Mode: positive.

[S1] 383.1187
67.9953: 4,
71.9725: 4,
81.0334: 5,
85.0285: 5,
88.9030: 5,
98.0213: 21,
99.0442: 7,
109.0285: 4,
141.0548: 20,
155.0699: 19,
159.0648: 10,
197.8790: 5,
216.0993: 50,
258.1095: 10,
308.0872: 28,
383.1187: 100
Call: Neutral losses: C2H5NO2 to 308.0872. Small ions: 141.0548 C7H9O3+, 109.0285 C6H5O2+, 99.0442 C5H7O2+, 85.0285 C4H5O2+, 81.0334 C5H5O+. tR 4.3 min.

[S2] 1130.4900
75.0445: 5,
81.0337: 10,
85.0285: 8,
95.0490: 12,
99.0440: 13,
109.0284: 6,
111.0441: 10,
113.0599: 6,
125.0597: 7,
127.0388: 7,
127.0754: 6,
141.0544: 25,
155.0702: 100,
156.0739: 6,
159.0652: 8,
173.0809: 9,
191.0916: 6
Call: Small ions: 155.0702 C8H11O3+, 141.0544 C7H9O3+, 127.0754 C7H11O2+, 127.0388 C6H7O3+, 125.0597 C7H9O2+, 113.0599 C6H9O2+, 111.0441 C6H7O2+, 109.0284 C6H5O2+, 99.0440 C5H7O2+, 95.0490 C6H7O+, 85.0285 C4H5O2+, 81.0337 C5H5O+, 75.0445 C3H7O2+. tR 5.6 min.

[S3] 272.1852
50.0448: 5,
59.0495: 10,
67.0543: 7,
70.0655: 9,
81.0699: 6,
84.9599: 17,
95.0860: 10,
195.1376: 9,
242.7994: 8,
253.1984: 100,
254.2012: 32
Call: The ion is C14H26NO4+. A better scan would help confirm this. tR 4.8 min.

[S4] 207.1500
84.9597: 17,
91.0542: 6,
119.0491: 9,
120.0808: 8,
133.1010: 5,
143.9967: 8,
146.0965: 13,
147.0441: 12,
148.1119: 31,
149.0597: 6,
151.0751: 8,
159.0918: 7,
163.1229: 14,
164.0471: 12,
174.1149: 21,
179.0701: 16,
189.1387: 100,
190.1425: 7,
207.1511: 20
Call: Ion formula probably C12H19N2O+. The call may need more than this one scan. Confidence 0.79. tR 4.1 min.
Peaks:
- 207.1511 = precursor
- 189.1387 = C12H17N2+ (loss of H2O)
- 174.1149 = C11H14N2+•
- 163.1229 = C10H15N2+ (loss of C2H4O)
- 159.0918 = C10H11N2+ (loss of C2H8O)
- 148.1119 = C10H14N+ (loss of C2H5NO)
- 146.0965 = C10H12N+ (loss of C2H7NO)
- 133.1010 = C10H13+ (loss of C2H6N2O)
- 120.0808 = C8H10N+ (loss of C4H9NO)
- 119.0491 = C8H7O+ (loss of C4H12N2)
- 91.0542 = C7H7+ (loss of C5H12N2O)

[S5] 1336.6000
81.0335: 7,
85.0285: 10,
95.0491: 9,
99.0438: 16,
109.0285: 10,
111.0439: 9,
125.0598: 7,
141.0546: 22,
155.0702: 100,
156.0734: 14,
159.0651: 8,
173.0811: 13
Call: Small ions: 155.0702 C8H11O3+, 141.0546 C7H9O3+, 125.0598 C7H9O2+, 111.0439 C6H7O2+, 109.0285 C6H5O2+, 95.0491 C6H7O+, 85.0285 C4H5O2+, 81.0335 C5H5O+. tR 5.0 min.

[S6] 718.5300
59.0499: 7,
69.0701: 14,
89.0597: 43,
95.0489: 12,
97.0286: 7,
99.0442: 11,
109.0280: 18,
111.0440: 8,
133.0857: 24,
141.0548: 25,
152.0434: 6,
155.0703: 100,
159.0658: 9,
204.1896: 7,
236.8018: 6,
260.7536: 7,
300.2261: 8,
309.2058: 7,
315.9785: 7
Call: Ion formula probably C35H76NO13+. Confidence 0.53. tR 5.5 min.
Peaks:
- 309.2058 = C18H29O4+
- 159.0658 = C7H11O4+
- 155.0703 = C8H11O3+
- 141.0548 = C7H9O3+
- 133.0857 = C6H13O3+
- 111.0440 = C6H7O2+
- 109.0280 = C6H5O2+
- 99.0442 = C5H7O2+
- 97.0286 = C5H5O2+
- 95.0489 = C6H7O+
- 89.0597 = C4H9O2+
- 69.0701 = C5H9+
- 59.0499 = C3H7O+

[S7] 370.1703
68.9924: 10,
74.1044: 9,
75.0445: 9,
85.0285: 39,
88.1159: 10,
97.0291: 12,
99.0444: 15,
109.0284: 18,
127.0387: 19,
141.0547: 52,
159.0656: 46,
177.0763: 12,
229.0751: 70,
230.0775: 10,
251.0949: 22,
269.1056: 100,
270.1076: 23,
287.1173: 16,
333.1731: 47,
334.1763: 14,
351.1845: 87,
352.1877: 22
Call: Ion formula probably C14H28NO10+. Another ion of the same compound would help confirm this. tR 4.4 min.

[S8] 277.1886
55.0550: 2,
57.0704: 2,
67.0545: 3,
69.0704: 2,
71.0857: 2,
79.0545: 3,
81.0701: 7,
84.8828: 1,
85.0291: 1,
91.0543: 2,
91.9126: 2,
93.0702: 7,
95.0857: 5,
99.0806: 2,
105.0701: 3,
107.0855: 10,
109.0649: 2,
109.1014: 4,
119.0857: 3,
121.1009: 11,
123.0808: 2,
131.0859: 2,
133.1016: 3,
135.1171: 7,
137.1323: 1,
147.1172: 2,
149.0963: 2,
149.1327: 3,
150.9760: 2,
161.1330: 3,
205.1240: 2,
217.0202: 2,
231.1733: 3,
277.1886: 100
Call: Ion C14H26N2NaO2+, likely [M+Na]+ of C14H26N2O2; structure open. Class: Carboxylic acids and derivatives. Another ion of the same compound would help confirm this. Confidence 0.72. tR 4.6 min.
Peaks:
- 277.1886 = precursor
- 161.1330 = C12H17+ (loss of C2H9N2NaO2)
- 149.1327 = C11H17+ (loss of C3H9N2NaO2)
- 149.0963 = C10H13O+ (loss of C4H13N2NaO)
- 147.1172 = C11H15+ (loss of C3H11N2NaO2)
- 137.1323 = C10H17+ (loss of C4H9N2NaO2)
- 135.1171 = C10H15+ (loss of C4H11N2NaO2)
- 133.1016 = C10H13+ (loss of C4H13N2NaO2)
- 131.0859 = C10H11+ (loss of C4H15N2NaO2)
- 123.0808 = C8H11O+ (loss of C6H15N2NaO)
- 121.1009 = C9H13+ (loss of C5H13N2NaO2)
- 119.0857 = C9H11+ (loss of C5H15N2NaO2)
- 109.1014 = C8H13+ (loss of C6H13N2NaO2)
- 109.0649 = C7H9O+ (loss of C7H17N2NaO)
- 107.0855 = C8H11+ (loss of C6H15N2NaO2)
- 105.0701 = C8H9+ (loss of C6H17N2NaO2)
- 99.0806 = C6H11O+ (loss of C8H15N2NaO)
- 95.0857 = C7H11+ (loss of C7H15N2NaO2)
- 93.0702 = C7H9+ (loss of C7H17N2NaO2)
- 91.0543 = C7H7+ (loss of C7H19N2NaO2)
- 85.0291 = C4H5O2+ (loss of C10H21N2Na)
- 81.0701 = C6H9+ (loss of C8H17N2NaO2)
- 79.0545 = C6H7+ (loss of C8H19N2NaO2)
- 71.0857 = C5H11+
- 69.0704 = C5H9+
- 67.0545 = C5H7+
- 57.0704 = C4H9+
- 55.0550 = C4H7+

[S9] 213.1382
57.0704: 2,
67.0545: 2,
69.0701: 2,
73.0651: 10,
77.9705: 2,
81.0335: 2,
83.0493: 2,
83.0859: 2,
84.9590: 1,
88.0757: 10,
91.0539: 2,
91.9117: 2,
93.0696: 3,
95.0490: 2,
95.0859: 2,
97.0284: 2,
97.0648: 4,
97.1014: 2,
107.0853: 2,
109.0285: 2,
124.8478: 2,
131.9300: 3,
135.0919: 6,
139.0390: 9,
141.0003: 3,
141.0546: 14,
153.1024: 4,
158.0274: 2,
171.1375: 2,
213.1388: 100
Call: Ion formula probably C14H17N2+. The call may need more than this one scan. tR 4.6 min.

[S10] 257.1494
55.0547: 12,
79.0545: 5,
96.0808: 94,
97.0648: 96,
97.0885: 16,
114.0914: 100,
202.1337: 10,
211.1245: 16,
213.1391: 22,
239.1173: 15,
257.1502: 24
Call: Ion formula probably C12H21N2O4+. Confidence 0.64. tR 4.1 min.
Peaks:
- 257.1502 = precursor
- 114.0914 = C6H12NO+ (loss of C6H9NO3)
- 97.0648 = C6H9O+ (loss of C6H12N2O3)
- 96.0808 = C6H10N+ (loss of C6H11NO4)
- 79.0545 = C6H7+ (loss of C6H14N2O4)
- 55.0547 = C4H7+

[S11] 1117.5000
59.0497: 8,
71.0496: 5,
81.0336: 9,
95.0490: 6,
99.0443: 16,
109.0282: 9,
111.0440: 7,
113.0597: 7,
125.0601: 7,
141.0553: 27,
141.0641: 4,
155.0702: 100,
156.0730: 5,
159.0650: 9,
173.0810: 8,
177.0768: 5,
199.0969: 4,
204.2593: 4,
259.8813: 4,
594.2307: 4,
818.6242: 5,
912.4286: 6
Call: Ion formula probably C60H77O20+. Confidence 0.51. tR 5.7 min.
Peaks:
- 199.0969 = C10H15O4+
- 173.0810 = C8H13O4+
- 159.0650 = C7H11O4+
- 155.0702 = C8H11O3+
- 141.0553 = C7H9O3+
- 125.0601 = C7H9O2+
- 113.0597 = C6H9O2+
- 111.0440 = C6H7O2+
- 109.0282 = C6H5O2+
- 99.0443 = C5H7O2+
- 95.0490 = C6H7O+
- 81.0336 = C5H5O+
- 71.0496 = C4H7O+
- 59.0497 = C3H7O+

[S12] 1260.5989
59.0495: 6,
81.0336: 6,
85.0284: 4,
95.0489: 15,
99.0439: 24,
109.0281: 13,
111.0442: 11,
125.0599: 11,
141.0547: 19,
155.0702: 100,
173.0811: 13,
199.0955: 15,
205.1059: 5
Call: Small ions: 155.0702 C8H11O3+, 141.0547 C7H9O3+, 125.0599 C7H9O2+, 111.0442 C6H7O2+, 99.0439 C5H7O2+, 95.0489 C6H7O+, 81.0336 C5H5O+, 59.0495 C3H7O+. tR 5.2 min.

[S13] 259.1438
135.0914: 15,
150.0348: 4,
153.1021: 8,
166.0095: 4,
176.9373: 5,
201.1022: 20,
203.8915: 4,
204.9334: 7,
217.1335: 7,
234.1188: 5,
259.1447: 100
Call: Ion formula probably C15H19N2O2+. Confidence 0.83. tR 4.1 min.
Peaks:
- 259.1447 = precursor
- 217.1335 = C13H17N2O+ (loss of C2H2O)
- 201.1022 = C12H13N2O+ (loss of C3H6O)
- 153.1021 = C8H13N2O+ (loss of C7H6O)
- 135.0914 = C8H11N2+ (loss of C7H8O2)

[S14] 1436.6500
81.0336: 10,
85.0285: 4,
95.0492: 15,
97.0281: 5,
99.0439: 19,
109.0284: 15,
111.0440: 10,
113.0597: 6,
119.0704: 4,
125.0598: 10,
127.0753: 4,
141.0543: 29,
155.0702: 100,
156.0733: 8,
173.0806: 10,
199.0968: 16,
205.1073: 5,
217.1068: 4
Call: Small ions: 155.0702 C8H11O3+, 125.0598 C7H9O2+, 113.0597 C6H9O2+, 111.0440 C6H7O2+, 109.0284 C6H5O2+, 99.0439 C5H7O2+, 95.0492 C6H7O+, 81.0336 C5H5O+. tR 5.2 min.

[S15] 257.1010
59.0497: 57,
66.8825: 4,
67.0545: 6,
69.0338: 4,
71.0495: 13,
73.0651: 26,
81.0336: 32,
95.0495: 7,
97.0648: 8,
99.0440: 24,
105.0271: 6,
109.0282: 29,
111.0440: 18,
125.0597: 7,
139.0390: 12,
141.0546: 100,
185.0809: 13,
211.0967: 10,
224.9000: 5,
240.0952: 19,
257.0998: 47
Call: Neutral losses: C6H10O4 to 111.0440. Candidate ion formulas, none certain: C12H17O6+ (86% of fragment height). If right, neutral C12H16O6, [M+H]+. If C12H17O6+: fragments: 211.0967 C11H15O4+, 185.0809 C9H13O4+, 141.0546 C7H9O3+, 139.0390 C7H7O3+, 125.0597 C7H9O2+, 111.0440 C6H7O2+, 109.0282 C6H5O2+, 99.0440 C5H7O2+, 97.0648 C6H9O+, 95.0495 C6H7O+, 81.0336 C5H5O+, 73.0651 C4H9O+, 71.0495 C4H7O+, 69.0338 C4H5O+, 67.0545 C5H7+, 59.0497 C3H7O+. tR 5.5 min.

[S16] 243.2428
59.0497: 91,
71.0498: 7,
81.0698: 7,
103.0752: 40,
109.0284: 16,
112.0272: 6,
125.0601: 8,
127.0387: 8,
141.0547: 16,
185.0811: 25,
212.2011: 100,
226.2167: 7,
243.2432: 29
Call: Ion C14H31N2O+, likely [M+H]+ of C14H30N2O; structure open. Confidence 0.74. tR 4.3 min.
Peaks:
- 243.2432 = precursor
- 226.2167 = C14H28NO+ (loss of NH3)
- 212.2011 = C13H26NO+ (loss of CH5N)
- 81.0698 = C6H9+ (loss of C8H22N2O)
- 71.0498 = C4H7O+ (loss of C10H24N2)
- 59.0497 = C3H7O+ (loss of C11H24N2)

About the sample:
Source: Homo sapiens
Mass spectrometer: Q Exactive
Preparation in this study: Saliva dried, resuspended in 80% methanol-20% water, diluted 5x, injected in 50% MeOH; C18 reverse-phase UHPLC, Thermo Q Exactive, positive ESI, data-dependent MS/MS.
Sample metadata: time: 19:00 h; material: saliva; extract: 80% methanol
Project: SEED - Saliva Dataset
